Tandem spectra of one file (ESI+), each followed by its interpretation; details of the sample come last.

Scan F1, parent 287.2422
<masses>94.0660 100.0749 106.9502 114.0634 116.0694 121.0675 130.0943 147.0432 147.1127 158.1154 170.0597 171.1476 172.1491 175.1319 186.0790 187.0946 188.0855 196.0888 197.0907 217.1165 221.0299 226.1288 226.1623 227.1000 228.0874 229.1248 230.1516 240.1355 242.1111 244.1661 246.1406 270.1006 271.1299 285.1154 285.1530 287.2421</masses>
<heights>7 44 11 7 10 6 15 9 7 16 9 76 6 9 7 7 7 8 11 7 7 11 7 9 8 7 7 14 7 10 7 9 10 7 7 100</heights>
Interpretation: [M+H]+ of C14H30N4O2; best candidate, uncertain: N1,N12-Diacetylspermine, CC(=O)NCCCNCCCCNCCCNC(C)=O. This scan alone may not settle the call. Observed at 16 s.
Peak assignments: 100.0749 C5H10NO+ | 116.0694 C5H10NO2+ | 147.0432 C9H7O2+ | 147.1127 C6H15N2O2+ | 171.1476 C9H19N2O+ | 287.2421 C14H31N4O2+ (precursor)
Possible structures for C14H30N4O2 [M+H]+ (probability): N1,N12-Diacetylspermine, CC(=O)NCCCNCCCCNCCCNC(C)=O 57% | none of these 43%

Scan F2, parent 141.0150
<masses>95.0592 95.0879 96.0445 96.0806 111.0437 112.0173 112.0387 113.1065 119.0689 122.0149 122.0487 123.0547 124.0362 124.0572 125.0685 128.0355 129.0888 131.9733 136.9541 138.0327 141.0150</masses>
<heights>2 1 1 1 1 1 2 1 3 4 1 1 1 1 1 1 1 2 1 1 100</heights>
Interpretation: No confident formula. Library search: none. Observed at 21 s.

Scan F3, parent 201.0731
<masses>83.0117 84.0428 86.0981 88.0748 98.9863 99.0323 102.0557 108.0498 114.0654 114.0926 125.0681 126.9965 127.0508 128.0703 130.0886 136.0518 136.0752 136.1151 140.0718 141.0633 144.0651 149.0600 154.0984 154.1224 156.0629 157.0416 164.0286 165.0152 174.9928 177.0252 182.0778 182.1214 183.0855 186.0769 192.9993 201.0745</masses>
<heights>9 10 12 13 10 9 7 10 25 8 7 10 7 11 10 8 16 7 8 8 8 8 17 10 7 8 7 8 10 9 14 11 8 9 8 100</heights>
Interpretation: By mass alone: 144.0651 C6H10NO3+, 136.0752 C8H10NO+, 128.0703 C6H10NO2+, 83.0117 C4H3O2+. Commonly read as 136.0752 (tyrosine immonium), though other structures fit. No confident formula. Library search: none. Observed at 22 s.

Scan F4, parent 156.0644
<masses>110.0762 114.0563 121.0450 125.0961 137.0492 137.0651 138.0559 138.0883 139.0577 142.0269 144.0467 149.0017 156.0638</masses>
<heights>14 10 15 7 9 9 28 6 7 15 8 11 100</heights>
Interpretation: Best ion formula, uncertain: C7H10NO3+. This scan alone may not settle the call. Observed at 27 s.

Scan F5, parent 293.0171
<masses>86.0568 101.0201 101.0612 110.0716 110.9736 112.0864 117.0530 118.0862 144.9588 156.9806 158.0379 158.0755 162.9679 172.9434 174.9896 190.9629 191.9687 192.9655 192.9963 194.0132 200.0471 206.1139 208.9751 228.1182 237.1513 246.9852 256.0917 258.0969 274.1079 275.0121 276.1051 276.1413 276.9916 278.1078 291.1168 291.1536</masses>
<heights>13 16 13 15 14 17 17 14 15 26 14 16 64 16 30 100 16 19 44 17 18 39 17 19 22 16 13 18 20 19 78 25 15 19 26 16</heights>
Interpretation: No confident formula. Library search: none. Observed at 29 s.

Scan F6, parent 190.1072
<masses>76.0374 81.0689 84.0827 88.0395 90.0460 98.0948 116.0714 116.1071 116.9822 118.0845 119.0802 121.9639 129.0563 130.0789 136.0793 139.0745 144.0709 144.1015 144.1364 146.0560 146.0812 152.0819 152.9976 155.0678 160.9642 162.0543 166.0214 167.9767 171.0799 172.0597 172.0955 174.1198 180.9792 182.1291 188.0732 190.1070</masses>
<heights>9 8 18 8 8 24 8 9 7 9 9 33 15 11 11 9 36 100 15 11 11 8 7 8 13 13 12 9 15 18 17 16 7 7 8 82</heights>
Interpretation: Composition C8H16NO4+; not identified further. Observed at 38 s.

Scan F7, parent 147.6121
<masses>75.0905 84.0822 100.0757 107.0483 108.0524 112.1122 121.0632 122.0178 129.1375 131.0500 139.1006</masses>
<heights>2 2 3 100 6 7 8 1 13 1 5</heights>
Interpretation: No confident formula. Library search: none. Observed at 44 s.

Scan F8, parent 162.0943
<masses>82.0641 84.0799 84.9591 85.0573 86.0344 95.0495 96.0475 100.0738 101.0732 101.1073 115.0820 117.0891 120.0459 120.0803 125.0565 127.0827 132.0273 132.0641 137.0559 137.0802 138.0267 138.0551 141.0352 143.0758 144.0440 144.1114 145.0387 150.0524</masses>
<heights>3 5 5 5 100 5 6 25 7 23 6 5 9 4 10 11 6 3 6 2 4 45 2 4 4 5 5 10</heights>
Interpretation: By mass alone: 101.1073 C5H13N2+. No confident formula. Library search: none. Observed at 47 s.

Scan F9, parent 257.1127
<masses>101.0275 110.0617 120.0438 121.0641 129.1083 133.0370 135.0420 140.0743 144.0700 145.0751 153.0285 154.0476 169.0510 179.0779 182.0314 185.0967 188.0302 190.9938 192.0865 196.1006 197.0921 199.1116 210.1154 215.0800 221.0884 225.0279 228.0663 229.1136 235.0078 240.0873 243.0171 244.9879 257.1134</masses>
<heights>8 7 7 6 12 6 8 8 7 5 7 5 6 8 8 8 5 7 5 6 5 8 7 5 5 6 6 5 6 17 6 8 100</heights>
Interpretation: Best ion formula, uncertain: C11H17N2O5+. Another ion of the same compound would help confirm this. Observed at 49 s.

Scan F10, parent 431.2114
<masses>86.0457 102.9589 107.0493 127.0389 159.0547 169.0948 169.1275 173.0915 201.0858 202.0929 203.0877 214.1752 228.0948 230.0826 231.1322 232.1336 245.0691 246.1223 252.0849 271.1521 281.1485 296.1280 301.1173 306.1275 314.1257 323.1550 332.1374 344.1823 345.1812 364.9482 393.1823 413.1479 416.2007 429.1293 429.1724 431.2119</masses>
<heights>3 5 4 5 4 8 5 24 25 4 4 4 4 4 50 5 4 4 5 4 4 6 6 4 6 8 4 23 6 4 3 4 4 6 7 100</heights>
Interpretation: By mass alone: 173.0915 C7H13N2O3+, 127.0389 C6H7O3+, 107.0493 C7H7O+. No confident formula. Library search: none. Observed at 52 s.

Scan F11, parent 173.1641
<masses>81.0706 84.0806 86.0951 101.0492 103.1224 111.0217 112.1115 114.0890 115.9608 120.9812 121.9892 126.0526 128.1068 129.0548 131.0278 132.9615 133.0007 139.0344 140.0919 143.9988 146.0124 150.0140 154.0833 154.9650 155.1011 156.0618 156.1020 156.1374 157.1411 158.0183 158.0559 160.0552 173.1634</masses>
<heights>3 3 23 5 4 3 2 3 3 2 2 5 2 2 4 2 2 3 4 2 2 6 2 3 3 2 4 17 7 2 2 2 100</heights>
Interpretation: C9H21N2O+; most likely C9H20N2O as [M+H]+. No structure assigned. Observed at 59 s.

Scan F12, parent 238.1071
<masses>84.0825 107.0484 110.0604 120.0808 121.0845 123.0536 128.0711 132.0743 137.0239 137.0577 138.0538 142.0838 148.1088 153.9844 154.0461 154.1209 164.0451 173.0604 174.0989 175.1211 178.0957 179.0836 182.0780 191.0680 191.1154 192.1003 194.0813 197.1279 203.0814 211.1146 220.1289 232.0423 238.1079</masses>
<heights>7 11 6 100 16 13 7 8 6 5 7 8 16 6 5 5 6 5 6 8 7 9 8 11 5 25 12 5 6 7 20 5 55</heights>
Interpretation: C12H16NO4+; most likely C12H15NO4 as [M+H]+. No structure assigned. Class: Carboxylic acids and derivatives. Observed at 71 s.
Peak assignments: 107.0484 C7H7O+ | 110.0604 C6H8NO+ | 120.0808 C8H10N+ | 138.0538 C7H8NO2+ | 192.1003 C11H14NO2+ | 194.0813 C10H12NO3+ | 238.1079 C12H16NO4+ (precursor)
Possible structures for C12H15NO4 [M+H]+ (probability): N-lactoyl-phenylalanine, CC(O)C(=O)NC(Cc1ccccc1)C(=O)O 7% | 2-[(2-methoxyacetyl)amino]-3-phenylpropanoic acid, COCC(=O)NC(Cc1ccccc1)C(=O)O 6% | 2-(ethoxycarbonylamino)-3-phenylpropanoic acid, CCOC(=O)NC(Cc1ccccc1)C(=O)O 5% | none of these 82%

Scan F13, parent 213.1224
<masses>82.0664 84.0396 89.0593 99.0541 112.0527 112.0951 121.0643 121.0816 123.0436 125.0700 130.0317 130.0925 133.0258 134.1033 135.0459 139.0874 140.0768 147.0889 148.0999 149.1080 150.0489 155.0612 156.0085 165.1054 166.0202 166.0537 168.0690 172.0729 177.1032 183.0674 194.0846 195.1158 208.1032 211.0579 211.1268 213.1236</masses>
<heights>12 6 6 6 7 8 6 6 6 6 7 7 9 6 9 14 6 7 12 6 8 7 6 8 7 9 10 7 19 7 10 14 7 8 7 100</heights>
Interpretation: Best ion formula, uncertain: C10H17N2O3+. Another ion of the same compound would help confirm this. Observed at 72 s.

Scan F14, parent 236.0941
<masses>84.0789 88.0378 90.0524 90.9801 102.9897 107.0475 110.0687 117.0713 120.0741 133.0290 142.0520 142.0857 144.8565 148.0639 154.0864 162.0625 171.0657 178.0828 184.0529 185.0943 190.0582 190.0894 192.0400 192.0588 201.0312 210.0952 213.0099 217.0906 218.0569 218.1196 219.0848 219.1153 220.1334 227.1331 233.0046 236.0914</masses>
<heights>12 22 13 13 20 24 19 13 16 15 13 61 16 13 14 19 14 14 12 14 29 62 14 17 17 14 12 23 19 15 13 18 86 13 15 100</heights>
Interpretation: Precursor loses CH2O2 to 190.0894. By mass alone: 142.0857 C7H12NO2+. No confident formula. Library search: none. Observed at 72 s.

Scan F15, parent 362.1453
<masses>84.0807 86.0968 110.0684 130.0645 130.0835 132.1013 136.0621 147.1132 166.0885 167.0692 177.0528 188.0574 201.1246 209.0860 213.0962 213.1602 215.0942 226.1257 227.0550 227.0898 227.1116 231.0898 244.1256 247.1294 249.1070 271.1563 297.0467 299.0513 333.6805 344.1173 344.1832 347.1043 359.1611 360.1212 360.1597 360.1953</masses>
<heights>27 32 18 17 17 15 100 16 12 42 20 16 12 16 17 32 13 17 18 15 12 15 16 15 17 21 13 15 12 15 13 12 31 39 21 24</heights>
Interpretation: By mass alone: 132.1013 C6H14NO2+, 130.0645 C9H8N+, 86.0968 C5H12N+, 84.0807 C5H10N+. Commonly read as 130.0645 (indole methylene), 86.0968 (leucine or isoleucine immonium), 84.0807 (lysine or pipecolate immonium), though other structures fit. No confident formula. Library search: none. Observed at 78 s.

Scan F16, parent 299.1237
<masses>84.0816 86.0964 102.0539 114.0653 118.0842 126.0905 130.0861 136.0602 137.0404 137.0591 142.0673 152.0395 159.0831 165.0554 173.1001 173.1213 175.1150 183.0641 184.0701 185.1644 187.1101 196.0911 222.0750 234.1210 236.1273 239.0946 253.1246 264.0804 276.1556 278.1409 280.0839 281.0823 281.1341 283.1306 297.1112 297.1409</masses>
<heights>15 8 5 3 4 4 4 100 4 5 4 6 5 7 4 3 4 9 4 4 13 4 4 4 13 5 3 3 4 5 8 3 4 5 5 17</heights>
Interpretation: By mass alone: 102.0539 C4H8NO2+, 86.0964 C5H12N+. No confident formula. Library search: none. Observed at 80 s.

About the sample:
Organism: Mus musculus
Mass spectrometer: maXis
Treatment: saline, Streptococcus
Material: feces
Project: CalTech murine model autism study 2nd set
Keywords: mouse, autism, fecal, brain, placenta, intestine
